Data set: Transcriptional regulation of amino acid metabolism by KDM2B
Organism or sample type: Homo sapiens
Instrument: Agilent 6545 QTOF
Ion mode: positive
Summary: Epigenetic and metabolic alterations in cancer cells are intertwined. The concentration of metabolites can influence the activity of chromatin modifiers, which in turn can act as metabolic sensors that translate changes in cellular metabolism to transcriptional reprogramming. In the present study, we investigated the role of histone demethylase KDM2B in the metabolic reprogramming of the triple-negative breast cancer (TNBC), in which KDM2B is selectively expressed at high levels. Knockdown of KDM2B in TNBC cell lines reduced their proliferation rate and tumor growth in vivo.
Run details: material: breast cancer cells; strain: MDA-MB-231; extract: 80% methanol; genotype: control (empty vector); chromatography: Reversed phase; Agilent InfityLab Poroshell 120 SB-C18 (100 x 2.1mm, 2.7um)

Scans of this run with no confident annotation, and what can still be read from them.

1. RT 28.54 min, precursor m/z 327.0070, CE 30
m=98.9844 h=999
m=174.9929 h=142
Best ion formula, uncertain: C9H19Cl3O4P+.
Ranked candidates for C9H18Cl3O4P [M+H]+: Tris(2-chloropropyl) phosphate, CC(Cl)COP(=O)(OCC(C)Cl)OCC(C)Cl: 0.19 | Tris(1-chloro-2-propyl)phosphate, CC(CCl)OP(=O)(OC(C)CCl)OC(C)CCl: 0.17 | bis(1-chloropropan-2-yl) 2-chloropropyl phosphate, CC(Cl)COP(=O)(OC(C)CCl)OC(C)CCl: 0.06 | 1-chloropropan-2-yl bis(2-chloropropyl) phosphate, CC(Cl)COP(=O)(OCC(C)Cl)OC(C)CCl: 0.04 | Tris(3-chloropropyl) phosphate, O=P(OCCCCl)(OCCCCl)OCCCCl: 0.04 | not listed: 0.50

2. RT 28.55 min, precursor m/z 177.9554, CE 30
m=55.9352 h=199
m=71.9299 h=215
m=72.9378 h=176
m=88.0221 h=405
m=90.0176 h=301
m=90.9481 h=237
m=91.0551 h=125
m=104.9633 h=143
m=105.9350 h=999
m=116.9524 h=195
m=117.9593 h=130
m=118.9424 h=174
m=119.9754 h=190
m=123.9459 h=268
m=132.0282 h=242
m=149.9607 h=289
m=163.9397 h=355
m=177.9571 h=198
Reads as inorganic or metal-containing ion.

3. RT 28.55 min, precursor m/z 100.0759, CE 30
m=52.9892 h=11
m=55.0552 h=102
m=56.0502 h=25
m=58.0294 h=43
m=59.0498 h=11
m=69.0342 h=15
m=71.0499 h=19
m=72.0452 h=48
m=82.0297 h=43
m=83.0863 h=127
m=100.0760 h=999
Best ion formula, uncertain: C5H10NO+.
Peaks: 55.0552: C4H7+ loss of CH3NO | 56.0502: C3H6N+ loss of C2H4O | 58.0294: C2H4NO+ loss of C3H6 | 59.0498: C3H7O+ loss of C2H3N | 69.0342: C4H5O+ loss of CH5N | 71.0499: C4H7O+ loss of CH3N | 72.0452: C3H6NO+ loss of C2H4 | 100.0760: precursor

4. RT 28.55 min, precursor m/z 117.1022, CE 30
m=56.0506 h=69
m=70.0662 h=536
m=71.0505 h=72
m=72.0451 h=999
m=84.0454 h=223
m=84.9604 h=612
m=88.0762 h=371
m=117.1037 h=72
C5H13N2O+; most likely C5H12N2O as [M+H]+. No structure assigned. This scan alone may not settle the call. The spectrum may be mixed.
Ranked candidates for C5H12N2O [M+H]+: Tetramethylurea, CN(C)C(=O)N(C)C: 0.48 | 3-amino-N,N-dimethylpropanamide, CN(C)C(=O)CCN: 0.03 | not listed: 0.49
Peaks: 56.0506: C3H6N+ loss of C2H7NO | 70.0662: C4H8N+ loss of CH5NO | 72.0451: C3H6NO+ loss of C2H7N | 88.0762: C4H10NO+ loss of CH3N | 117.1037: precursor

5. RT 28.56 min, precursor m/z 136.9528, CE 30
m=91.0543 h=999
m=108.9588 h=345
Reads as iron adduct ion (FeCH5O4+). This scan alone may not settle the call.

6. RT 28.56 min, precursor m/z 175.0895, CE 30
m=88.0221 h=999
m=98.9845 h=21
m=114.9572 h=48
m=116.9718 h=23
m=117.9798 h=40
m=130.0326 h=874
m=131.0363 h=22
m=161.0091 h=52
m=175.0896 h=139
C7H15N2OS+; most likely C7H14N2OS as [M+H]+. No structure assigned.
Ranked candidates for C7H14N2OS [M+H]+: N,N-dimethylmorpholine-4-carbothioamide, CN(C)C(=S)N1CCOCC1: 0.36 | not listed: 0.64
Peaks: 88.0221: C3H6NS+ loss of C4H9NO | 130.0326: C5H8NOS+ loss of C2H7N | 175.0896: precursor

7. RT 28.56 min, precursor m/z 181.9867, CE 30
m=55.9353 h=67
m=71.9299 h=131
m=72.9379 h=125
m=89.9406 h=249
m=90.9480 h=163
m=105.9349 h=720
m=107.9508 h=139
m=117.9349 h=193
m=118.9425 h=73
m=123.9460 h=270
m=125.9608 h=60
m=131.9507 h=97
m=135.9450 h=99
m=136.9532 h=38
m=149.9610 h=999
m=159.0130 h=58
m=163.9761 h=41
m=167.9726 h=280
Reads as inorganic or metal-containing ion.

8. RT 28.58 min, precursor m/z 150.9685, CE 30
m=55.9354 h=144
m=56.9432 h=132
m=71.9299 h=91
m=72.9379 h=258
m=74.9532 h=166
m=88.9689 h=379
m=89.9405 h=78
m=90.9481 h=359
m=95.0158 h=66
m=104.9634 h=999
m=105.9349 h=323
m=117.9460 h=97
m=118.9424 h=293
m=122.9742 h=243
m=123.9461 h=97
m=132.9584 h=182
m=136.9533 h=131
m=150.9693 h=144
Reads as inorganic or metal-containing ion.

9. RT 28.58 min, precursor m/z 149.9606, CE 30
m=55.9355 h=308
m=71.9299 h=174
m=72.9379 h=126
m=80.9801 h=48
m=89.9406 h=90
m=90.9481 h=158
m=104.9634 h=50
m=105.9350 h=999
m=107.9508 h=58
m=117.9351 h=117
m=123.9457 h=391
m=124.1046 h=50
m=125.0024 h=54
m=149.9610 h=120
Reads as inorganic or metal-containing ion.

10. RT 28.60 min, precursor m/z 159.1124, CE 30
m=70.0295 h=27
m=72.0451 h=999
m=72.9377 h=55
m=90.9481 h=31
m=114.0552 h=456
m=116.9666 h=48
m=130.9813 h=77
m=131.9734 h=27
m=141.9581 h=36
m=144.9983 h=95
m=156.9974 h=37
Tentatively N,N-dimethylmorpholine-4-carboxamide, CN(C)C(=O)N1CCOCC1 or a related isomer (C7H14N2O2, [M+H]+).
Ranked candidates for C7H14N2O2 [M+H]+: N,N-dimethylmorpholine-4-carboxamide, CN(C)C(=O)N1CCOCC1: 0.48 | not listed: 0.52
Peaks: 72.0451: C3H6NO+ loss of C4H9NO | 114.0552: C5H8NO2+ loss of C2H7N

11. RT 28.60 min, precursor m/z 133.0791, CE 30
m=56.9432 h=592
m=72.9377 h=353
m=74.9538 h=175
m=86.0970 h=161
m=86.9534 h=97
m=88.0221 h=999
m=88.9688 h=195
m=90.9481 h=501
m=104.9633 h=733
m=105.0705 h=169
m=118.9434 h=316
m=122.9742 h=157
Best ion formula, uncertain: C5H13N2S+. Much of the strong signal is not assigned to this ion.

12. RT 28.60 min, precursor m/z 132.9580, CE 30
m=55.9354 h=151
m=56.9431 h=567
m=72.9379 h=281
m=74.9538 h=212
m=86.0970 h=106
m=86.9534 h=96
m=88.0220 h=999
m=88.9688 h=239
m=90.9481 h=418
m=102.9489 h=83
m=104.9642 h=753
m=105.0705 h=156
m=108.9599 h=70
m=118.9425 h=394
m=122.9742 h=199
Reads as inorganic or metal-containing ion. The spectrum may be mixed.

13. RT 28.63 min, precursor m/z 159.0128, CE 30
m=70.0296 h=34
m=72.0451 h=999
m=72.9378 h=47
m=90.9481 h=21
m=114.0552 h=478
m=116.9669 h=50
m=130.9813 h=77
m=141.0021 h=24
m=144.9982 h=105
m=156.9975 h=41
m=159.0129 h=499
Reads as inorganic or metal-containing ion. This scan alone may not settle the call.

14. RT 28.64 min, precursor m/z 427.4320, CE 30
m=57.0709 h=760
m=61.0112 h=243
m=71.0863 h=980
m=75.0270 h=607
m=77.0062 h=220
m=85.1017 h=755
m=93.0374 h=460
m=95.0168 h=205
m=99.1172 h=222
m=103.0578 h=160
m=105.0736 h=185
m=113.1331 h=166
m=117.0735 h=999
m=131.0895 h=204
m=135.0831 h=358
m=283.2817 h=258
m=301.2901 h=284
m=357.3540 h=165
Low-mass fragments fit 113.1331 C8H17+, 99.1172 C7H15+, 85.1017 C6H13+, 71.0863 C5H11+.

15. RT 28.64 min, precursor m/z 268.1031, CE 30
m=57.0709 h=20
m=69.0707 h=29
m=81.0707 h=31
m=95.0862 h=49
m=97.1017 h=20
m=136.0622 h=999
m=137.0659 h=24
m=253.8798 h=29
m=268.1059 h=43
[M+H]+ of C10H13N5O4; best candidate, uncertain: Adenosine, Nc1ncnc2c1ncn2C1OC(CO)C(O)C1O. Likely class: Purine nucleosides.
Ranked candidates for C10H13N5O4 [M+H]+: Adenosine, Nc1ncnc2c1ncn2C1OC(CO)C(O)C1O: 0.54 | not listed: 0.46
Peaks: 95.0862: C7H11+ | 136.0622: C5H6N5+ | 268.1059: precursor
